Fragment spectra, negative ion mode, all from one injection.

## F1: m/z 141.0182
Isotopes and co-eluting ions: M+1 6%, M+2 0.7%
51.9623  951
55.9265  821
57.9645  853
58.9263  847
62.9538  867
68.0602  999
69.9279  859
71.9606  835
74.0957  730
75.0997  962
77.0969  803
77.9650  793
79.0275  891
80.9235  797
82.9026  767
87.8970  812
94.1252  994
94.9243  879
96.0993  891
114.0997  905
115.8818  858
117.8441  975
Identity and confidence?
Likely inorganic or metal-containing ion. RT 0.1 min. Energy setting: 40.

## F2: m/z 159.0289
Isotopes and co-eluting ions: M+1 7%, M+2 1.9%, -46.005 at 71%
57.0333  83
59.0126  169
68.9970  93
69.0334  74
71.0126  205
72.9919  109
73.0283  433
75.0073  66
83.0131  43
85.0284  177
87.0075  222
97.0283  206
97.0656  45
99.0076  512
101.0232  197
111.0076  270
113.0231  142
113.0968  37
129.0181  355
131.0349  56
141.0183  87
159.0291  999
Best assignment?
Precursor loses CH2O to 129.0181, C2H4O2 to 99.0076, C2H2O3 to 85.0284, C3H2O3 to 73.0283. RT 0.1 min. Energy setting: 40.

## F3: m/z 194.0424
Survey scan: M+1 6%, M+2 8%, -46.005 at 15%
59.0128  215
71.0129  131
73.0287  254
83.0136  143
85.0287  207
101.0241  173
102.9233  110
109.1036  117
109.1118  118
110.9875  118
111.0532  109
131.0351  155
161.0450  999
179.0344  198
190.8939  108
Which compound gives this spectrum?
No confident match or formula. RT 0.1 min. Energy setting: 40.

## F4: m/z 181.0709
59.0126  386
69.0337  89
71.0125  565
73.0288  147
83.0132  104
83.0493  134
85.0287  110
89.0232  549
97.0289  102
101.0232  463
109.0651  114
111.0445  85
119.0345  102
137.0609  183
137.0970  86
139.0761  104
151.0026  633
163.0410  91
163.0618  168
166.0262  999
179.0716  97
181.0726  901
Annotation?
No annotation. The spectrum may be mixed. RT 0.1 min. Energy setting: 40.

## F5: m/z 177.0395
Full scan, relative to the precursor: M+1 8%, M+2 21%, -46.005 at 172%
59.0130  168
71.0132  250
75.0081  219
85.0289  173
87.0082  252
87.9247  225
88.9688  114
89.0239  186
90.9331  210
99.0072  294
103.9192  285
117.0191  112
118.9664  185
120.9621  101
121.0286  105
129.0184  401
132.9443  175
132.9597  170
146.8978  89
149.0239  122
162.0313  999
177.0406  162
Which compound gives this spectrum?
No confident match or formula. RT 0.5 min. Energy setting: 40.

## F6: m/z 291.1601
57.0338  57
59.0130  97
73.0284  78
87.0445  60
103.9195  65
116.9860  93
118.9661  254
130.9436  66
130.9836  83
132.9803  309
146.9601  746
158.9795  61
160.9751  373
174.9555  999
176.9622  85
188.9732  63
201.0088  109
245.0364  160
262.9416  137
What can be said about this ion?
Tentative composition C17H23O4-. Much of the strong signal is not assigned to this ion. RT 0.5 min. Energy setting: 40.

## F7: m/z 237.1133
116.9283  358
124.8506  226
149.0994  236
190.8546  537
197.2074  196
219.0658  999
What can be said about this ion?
Tentative composition C13H17O4-. Much of the strong signal is not assigned to this ion. RT 0.5 min. Energy setting: 40.

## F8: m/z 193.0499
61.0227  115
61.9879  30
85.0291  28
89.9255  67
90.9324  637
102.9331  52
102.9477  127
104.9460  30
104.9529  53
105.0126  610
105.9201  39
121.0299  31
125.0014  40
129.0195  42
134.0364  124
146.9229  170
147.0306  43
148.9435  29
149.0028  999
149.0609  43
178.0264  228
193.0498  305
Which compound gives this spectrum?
Tentative composition C10H9O4-. May be an in-source fragment. Much of the strong signal is not assigned to this ion. The spectrum may be mixed. RT 0.5 min. Energy setting: 40.

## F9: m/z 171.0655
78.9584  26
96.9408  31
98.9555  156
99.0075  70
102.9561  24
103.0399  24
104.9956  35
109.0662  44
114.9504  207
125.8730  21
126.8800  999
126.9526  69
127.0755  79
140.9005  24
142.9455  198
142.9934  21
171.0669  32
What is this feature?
No annotation. The spectrum may be mixed. RT 0.6 min. Energy setting: 40.

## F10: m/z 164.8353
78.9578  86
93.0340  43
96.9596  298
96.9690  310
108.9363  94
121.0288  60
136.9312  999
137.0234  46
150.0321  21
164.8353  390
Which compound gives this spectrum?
Likely inorganic or metal-containing ion. The spectrum may be mixed. RT 0.6 min. Energy setting: 40.

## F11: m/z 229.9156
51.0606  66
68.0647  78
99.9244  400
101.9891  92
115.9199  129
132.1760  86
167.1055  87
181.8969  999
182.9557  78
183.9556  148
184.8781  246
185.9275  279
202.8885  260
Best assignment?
Likely inorganic or metal-containing ion. The spectrum may be mixed. RT 0.6 min. Energy setting: 40.

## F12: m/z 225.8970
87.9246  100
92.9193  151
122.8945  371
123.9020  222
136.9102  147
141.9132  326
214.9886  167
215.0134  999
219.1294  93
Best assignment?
Likely inorganic or metal-containing ion. RT 0.6 min. Energy setting: 40.

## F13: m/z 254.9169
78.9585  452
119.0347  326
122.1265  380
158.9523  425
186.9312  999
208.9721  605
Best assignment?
Likely inorganic or metal-containing ion. The spectrum may be mixed. RT 0.6 min. Energy setting: 40.

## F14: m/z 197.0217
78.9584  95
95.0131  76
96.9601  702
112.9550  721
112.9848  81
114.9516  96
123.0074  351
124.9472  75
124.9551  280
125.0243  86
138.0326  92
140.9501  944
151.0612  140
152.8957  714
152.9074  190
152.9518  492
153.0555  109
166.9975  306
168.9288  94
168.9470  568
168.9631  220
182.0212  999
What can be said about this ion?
Likely inorganic or metal-containing ion. The spectrum may be mixed. RT 0.6 min. Energy setting: 40.

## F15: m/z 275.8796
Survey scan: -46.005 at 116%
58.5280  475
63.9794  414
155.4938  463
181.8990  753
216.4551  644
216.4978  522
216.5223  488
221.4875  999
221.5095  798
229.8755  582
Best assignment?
Likely inorganic or metal-containing ion. This scan alone may not settle the call. RT 0.6 min. Energy setting: 40.

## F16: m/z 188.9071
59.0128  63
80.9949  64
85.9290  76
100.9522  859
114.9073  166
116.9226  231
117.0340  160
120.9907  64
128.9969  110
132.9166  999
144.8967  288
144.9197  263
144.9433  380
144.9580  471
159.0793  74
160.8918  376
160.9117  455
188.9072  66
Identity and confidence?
Likely inorganic or metal-containing ion. The spectrum may be mixed. RT 0.6 min. Energy setting: 40.

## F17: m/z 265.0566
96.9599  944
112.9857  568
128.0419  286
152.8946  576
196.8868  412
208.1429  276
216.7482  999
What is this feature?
Likely inorganic or metal-containing ion. The spectrum may be mixed. RT 0.7 min. Energy setting: 40.

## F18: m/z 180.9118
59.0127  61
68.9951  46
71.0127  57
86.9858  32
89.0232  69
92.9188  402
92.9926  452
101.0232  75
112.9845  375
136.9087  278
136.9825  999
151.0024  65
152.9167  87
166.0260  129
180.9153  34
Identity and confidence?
Not annotated. The spectrum may be mixed. RT 0.7 min. Energy setting: 40.

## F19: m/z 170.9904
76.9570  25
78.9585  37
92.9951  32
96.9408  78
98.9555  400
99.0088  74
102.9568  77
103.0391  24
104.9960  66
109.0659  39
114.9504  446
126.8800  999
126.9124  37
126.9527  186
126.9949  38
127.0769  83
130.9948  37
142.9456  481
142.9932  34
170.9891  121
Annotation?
Likely inorganic or metal-containing ion. The spectrum may be mixed. RT 0.7 min. Energy setting: 40.

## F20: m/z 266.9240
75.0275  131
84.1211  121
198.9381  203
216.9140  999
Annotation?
Likely inorganic or metal-containing ion. The spectrum may be mixed. RT 0.7 min. Energy setting: 40.

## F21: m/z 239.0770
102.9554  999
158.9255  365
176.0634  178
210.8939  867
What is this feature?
Tentative composition C8H15O8-. Another ion of the same compound would help confirm this. Much of the strong signal is not assigned to this ion. The spectrum may be mixed. RT 0.7 min. Energy setting: 40.

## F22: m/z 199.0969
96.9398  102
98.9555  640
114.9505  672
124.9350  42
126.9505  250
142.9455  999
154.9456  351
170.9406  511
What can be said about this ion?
Tentative composition C10H15O4-. Much of the strong signal is not assigned to this ion. The spectrum may be mixed. RT 0.7 min. Energy setting: 40.

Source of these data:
Organism or sample type: Triticum aestivum
Acquired on: Thermo Q Exactive HF-X Orbitrap
Sample metadata: material: grain; method: negative polarity, C18; extract: 80% methanol; strain: Zhoumai 22; sample source: wheat grains; cultivar: ZM22
Study: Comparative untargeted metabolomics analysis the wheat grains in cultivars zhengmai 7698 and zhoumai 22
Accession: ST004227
